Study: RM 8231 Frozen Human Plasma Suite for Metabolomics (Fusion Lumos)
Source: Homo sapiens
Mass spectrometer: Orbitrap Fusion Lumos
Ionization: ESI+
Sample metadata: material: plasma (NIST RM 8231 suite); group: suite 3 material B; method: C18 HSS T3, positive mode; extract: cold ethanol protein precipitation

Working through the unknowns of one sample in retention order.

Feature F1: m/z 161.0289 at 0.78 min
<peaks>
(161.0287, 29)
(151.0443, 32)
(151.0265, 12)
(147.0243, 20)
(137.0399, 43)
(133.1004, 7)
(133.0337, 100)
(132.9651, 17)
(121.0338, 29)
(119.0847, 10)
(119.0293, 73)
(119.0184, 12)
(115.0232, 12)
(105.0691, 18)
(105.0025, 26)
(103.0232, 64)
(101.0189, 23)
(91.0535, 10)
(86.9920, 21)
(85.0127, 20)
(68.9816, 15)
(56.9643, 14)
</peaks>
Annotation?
Losses from the precursor: CO to 133.0337, C2H2O to 119.0184, CH2O2 to 115.0232.

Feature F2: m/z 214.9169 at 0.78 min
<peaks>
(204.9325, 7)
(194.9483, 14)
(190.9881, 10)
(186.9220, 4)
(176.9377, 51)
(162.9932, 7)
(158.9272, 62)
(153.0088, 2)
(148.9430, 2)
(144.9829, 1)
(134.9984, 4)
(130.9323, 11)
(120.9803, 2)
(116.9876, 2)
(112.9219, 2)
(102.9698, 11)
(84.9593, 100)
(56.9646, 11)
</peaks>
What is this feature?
Likely inorganic or metal-containing ion. Confidence 0.80.

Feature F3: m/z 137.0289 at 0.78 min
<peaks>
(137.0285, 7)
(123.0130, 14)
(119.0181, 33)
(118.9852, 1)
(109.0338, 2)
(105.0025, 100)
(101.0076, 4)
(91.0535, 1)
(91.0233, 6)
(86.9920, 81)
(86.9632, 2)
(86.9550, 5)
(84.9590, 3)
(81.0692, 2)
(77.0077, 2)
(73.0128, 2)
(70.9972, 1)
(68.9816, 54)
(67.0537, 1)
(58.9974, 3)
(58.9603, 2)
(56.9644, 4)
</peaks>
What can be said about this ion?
Probably not a sample metabolite as such: magnesium adduct ion, MgC2H9O5+. Confidence 0.80.
